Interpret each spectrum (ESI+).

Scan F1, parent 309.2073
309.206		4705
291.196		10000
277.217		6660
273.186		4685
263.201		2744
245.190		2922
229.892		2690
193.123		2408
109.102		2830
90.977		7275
Ion formula probably C18H29O4+. The call may need more than this one scan. The spectrum may be mixed. tR 5.7 min. CE 25.

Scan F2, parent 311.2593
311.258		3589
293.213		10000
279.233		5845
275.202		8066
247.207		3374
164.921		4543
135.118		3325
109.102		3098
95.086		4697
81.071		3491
Composition C19H35O3+; not identified further. This scan alone may not settle the call. The spectrum may be mixed. tR 5.6 min. CE 25.

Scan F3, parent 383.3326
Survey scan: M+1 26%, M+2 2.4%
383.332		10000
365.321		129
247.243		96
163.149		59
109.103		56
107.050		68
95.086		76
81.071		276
[M+H]+ of C27H42O; best candidate, uncertain: 3,5-cholestadien-7-one, CC(C)CCCC(C)C1CCC2C3C(=O)C=C4C=CCCC4(C)C3CCC12C. tR 5.7 min. CE 25.
Possible structures (probability): 3,5-cholestadien-7-one, CC(C)CCCC(C)C1CCC2C3C(=O)C=C4C=CCCC4(C)C3CCC12C as [M+H]+, p=0.51; CC(C)CCCC(C)C1CCC2C3=CC=C4CC(=O)CCC4(C)C3CCC21C as [M+H]+, p=0.13; 7-Oxocholesterol, CC(C)CCCC(C)C1CCC2C3C(=O)C=C4CC(O)CCC4(C)C3CCC12C as [M+H-H2O]+, p=0.04; CC(C)CCCC(C)C1CCC2C3C(C=O)=C4C=CCCC4(C)C3CCC12C as [M+H]+, p=0.04; not listed, p=0.28
Assigned peaks: 81.071 C6H9+; 95.086 C7H11+; 107.050 C7H7O+; 109.103 C8H13+; 163.149 C12H19+; 247.243 C18H31+; 383.332 C27H43O+ (precursor)

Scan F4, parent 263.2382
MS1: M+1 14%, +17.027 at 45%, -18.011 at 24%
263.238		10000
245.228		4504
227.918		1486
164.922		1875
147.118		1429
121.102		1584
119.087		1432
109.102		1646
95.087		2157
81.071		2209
Ion C18H31O+, likely [M+H-H2O]+ of C18H32O2; structure open. tR 5.6 min. CE 25.
Assigned peaks: 81.071 C6H9+; 95.087 C7H11+; 109.102 C8H13+; 119.087 C9H11+; 121.102 C9H13+; 147.118 C11H15+; 245.228 C18H29+; 263.238 C18H31O+ (precursor)

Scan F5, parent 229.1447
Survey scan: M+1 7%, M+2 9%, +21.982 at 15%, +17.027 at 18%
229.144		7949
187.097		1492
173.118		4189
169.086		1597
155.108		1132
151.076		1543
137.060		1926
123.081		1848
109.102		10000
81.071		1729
Low-mass fragments fit 155.108 C9H15O2+, 123.081 C8H11O+, 109.102 C8H13+, 81.071 C6H9+. Candidate ion formulas, none certain: C12H21O4+ (score 0.46, explains 66%). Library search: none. tR 5.6 min. CE 25.

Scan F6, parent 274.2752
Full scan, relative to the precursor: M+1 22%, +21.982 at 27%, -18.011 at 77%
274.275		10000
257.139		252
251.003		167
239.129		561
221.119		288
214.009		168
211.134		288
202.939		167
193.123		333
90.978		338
Ion formula probably C16H36NO2+. tR 5.6 min. CE 25.

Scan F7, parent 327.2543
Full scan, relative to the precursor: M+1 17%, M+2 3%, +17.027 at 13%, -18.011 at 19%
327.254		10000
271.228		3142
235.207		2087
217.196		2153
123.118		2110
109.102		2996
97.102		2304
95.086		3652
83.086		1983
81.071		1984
Composition C19H35O4+; not identified further. This scan alone may not settle the call. tR 5.8 min. CE 25.
Assigned peaks: 81.071 C6H9+; 83.086 C6H11+; 95.086 C7H11+; 97.102 C7H13+; 109.102 C8H13+; 123.118 C9H15+; 217.196 C16H25+; 235.207 C16H27O+; 271.228 C16H31O3+; 327.254 C19H35O4+ (precursor)

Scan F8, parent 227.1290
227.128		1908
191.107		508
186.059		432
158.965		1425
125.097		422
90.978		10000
Ion formula probably C12H19O4+. Possibly formed in the source. Much of the strong signal is not assigned to this ion. The spectrum may be mixed. tR 5.6 min. CE 25.

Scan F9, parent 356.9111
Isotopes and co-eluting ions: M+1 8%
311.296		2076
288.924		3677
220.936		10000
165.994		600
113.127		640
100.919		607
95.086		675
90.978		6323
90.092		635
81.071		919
Low-mass fragments fit 95.086 C7H11+, 90.092 C4H12NO+, 81.071 C6H9+. No confident formula. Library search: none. tR 5.6 min. CE 25.

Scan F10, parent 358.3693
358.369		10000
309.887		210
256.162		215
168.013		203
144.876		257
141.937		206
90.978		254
Ion formula probably C22H48NO2+. The spectrum may be mixed. tR 5.7 min. CE 25.

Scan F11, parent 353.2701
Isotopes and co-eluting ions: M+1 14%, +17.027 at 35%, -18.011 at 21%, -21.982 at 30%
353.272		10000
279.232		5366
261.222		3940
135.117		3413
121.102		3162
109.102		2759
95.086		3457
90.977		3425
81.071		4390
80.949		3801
Composition C21H37O4+; not identified further. tR 5.6 min. CE 25.
Assigned peaks: 81.071 C6H9+; 95.086 C7H11+; 109.102 C8H13+; 121.102 C9H13+; 135.117 C10H15+; 353.272 C21H37O4+ (precursor)

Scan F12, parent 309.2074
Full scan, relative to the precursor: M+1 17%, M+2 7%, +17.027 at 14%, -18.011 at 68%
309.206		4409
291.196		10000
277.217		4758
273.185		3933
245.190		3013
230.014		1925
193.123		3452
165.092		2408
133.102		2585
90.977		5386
Ion formula probably C18H29O4+. The call may need more than this one scan. tR 5.6 min. CE 25.

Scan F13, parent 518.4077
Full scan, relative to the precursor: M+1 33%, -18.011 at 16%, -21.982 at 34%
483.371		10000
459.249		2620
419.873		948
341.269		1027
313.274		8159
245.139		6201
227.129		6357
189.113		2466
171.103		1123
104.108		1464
Ion formula probably C28H56NO7+. tR 5.7 min. CE 25.
Assigned peaks: 171.103 C9H15O3+; 189.113 C9H17O4+; 227.129 C12H19O4+; 483.371 C28H51O6+

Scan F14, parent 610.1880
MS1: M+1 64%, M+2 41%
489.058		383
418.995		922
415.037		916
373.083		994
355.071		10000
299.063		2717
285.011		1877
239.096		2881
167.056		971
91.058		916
Reads as siloxane background ion. tR 5.7 min. CE 25.

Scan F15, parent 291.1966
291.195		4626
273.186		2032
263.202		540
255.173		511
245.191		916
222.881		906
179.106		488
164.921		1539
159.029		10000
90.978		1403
Composition C18H27O3+; not identified further. Another ion of the same compound would help confirm this. Much of the strong signal is not assigned to this ion. The spectrum may be mixed. tR 5.7 min. CE 25.

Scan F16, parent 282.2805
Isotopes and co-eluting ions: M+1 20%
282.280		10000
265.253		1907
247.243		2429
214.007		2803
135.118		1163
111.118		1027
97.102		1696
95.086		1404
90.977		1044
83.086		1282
Composition C18H36NO+; not identified further. tR 5.7 min. CE 25.
Assigned peaks: 83.086 C6H11+; 95.086 C7H11+; 97.102 C7H13+; 111.118 C8H15+; 135.118 C10H15+; 247.243 C18H31+; 282.280 C18H36NO+ (precursor)

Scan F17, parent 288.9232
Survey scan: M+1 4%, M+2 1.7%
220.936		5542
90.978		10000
Reads as inorganic or metal-containing ion. tR 5.6 min. CE 25.

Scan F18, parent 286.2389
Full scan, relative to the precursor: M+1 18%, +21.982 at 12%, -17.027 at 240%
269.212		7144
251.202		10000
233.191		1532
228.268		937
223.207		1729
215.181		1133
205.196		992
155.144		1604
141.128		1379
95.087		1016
Ion C16H32NO3+, likely [M+NH4]+ of C16H28O3; structure open. tR 5.7 min. CE 25.
Assigned peaks: 95.087 C7H11+; 141.128 C9H17O+; 155.144 C10H19O+; 205.196 C15H25+; 215.181 C16H23+; 223.207 C15H27O+; 251.202 C16H27O2+

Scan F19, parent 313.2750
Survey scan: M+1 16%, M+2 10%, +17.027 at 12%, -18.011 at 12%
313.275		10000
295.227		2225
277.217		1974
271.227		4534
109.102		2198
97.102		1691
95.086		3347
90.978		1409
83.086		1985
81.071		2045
Composition C19H37O3+; not identified further. Possibly formed in the source. tR 5.6 min. CE 25.
Assigned peaks: 81.071 C6H9+; 83.086 C6H11+; 95.086 C7H11+; 97.102 C7H13+; 109.102 C8H13+; 313.275 C19H37O3+ (precursor)

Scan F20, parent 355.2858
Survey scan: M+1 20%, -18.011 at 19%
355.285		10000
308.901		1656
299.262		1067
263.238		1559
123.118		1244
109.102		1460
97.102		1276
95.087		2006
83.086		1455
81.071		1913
Low-mass fragments fit 123.118 C9H15+, 109.102 C8H13+, 97.102 C7H13+, 95.087 C7H11+, 83.086 C6H11+, 81.071 C6H9+. No confident formula. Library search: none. tR 5.7 min. CE 25.

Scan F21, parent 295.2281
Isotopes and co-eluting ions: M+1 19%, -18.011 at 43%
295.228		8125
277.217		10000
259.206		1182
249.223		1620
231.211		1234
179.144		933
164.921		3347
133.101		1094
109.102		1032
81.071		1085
Composition C18H31O3+; not identified further. tR 5.7 min. CE 25.

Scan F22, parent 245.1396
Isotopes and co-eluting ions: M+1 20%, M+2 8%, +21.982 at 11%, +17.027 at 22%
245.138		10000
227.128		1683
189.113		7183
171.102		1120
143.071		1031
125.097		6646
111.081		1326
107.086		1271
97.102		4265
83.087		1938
Losses from the precursor: C6H10O5 to 83.087. Low-mass fragments fit 143.071 C7H11O3+, 125.097 C8H13O+, 111.081 C7H11O+, 107.086 C8H11+, 97.102 C7H13+, 83.087 C6H11+. No confident formula. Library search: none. tR 5.6 min. CE 25.

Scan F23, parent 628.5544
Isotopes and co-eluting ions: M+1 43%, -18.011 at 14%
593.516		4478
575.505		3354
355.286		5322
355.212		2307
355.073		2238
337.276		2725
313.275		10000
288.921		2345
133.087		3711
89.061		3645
Ion formula probably C37H74NO6+. tR 5.6 min. CE 25.

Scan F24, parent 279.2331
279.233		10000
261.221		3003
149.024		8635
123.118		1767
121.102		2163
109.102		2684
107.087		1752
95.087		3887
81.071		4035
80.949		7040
Composition C18H31O2+; not identified further. Possibly formed in the source. The spectrum may be mixed. tR 5.6 min. CE 25.

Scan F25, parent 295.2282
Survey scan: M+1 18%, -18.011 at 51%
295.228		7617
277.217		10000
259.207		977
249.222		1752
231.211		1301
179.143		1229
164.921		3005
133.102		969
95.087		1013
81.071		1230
Composition C18H31O3+; not identified further. tR 5.6 min. CE 25.

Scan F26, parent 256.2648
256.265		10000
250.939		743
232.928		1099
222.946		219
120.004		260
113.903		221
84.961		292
Ion formula probably C16H34NO+. Possibly formed in the source. The spectrum may be mixed. tR 5.7 min. CE 25.

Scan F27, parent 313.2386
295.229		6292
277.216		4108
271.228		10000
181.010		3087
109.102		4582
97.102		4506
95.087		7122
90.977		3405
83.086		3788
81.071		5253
Composition C18H33O4+; not identified further. The spectrum may be mixed. tR 5.7 min. CE 25.
Assigned peaks: 81.071 C6H9+; 83.086 C6H11+; 95.087 C7H11+; 97.102 C7H13+; 109.102 C8H13+; 295.229 C18H31O3+

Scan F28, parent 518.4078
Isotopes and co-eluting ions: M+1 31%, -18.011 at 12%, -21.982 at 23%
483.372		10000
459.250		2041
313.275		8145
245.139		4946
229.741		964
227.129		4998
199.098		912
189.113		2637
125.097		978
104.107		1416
Ion formula probably C28H56NO7+. tR 5.6 min. CE 25.
Assigned peaks: 125.097 C8H13O+; 189.113 C9H17O4+; 199.098 C10H15O4+; 245.139 C12H21O5+; 483.372 C28H51O6+

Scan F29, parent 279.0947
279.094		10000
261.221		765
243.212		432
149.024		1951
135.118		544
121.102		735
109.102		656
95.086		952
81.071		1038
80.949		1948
Ion formula probably C18H16OP+. The call may need more than this one scan. The spectrum may be mixed. tR 5.6 min. CE 25.

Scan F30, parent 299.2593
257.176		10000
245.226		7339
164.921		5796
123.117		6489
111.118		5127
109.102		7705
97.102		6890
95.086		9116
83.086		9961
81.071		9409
Composition C18H35O3+; not identified further. The spectrum may be mixed. tR 5.6 min. CE 25.
Possible structures for C18H34O3 [M+H]+ (probability): FA 18:1+1O, CCCCCCCCC1OC1CCCCCCCC(=O)O, p=0.12; not listed, p=0.88
Assigned peaks: 81.071 C6H9+; 83.086 C6H11+; 95.086 C7H11+; 97.102 C7H13+; 109.102 C8H13+; 111.118 C8H15+; 123.117 C9H15+

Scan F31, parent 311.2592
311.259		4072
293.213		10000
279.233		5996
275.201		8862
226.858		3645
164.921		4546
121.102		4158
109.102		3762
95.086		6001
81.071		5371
Composition C19H35O3+; not identified further. This scan alone may not settle the call. The spectrum may be mixed. tR 5.7 min. CE 25.
Assigned peaks: 81.071 C6H9+; 95.086 C7H11+; 109.102 C8H13+; 121.102 C9H13+; 311.259 C19H35O3+ (precursor)

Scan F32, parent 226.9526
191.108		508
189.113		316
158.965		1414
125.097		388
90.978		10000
Reads as salt cluster ion (C3HO4F3Na3+). tR 5.7 min. CE 25.

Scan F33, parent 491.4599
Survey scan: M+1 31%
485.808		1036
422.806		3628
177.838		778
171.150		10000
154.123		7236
Composition C31H59N2O2+; not identified further. This scan alone may not settle the call. tR 5.7 min. CE 25.

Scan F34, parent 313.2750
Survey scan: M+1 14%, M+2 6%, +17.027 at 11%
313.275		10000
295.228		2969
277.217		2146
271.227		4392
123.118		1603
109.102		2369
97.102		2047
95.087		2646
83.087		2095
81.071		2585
Composition C19H37O3+; not identified further. Possibly formed in the source. tR 5.8 min. CE 25.
Assigned peaks: 81.071 C6H9+; 83.087 C6H11+; 95.087 C7H11+; 97.102 C7H13+; 109.102 C8H13+; 123.118 C9H15+; 313.275 C19H37O3+ (precursor)

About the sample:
Species: Mus musculus
Acquired on: Thermo Q Exactive Plus Orbitrap
Run details: treatment: high-fat diet; method: positive mode, reversed phase C18; material: liver; genotype: LBP overexpression knock-in (LBP KI/KI); time: 16 weeks; chromatography: Reversed phase; ACQUITY UPLC CSH C18 (100 x 2.1mm,1.7um)
Dataset: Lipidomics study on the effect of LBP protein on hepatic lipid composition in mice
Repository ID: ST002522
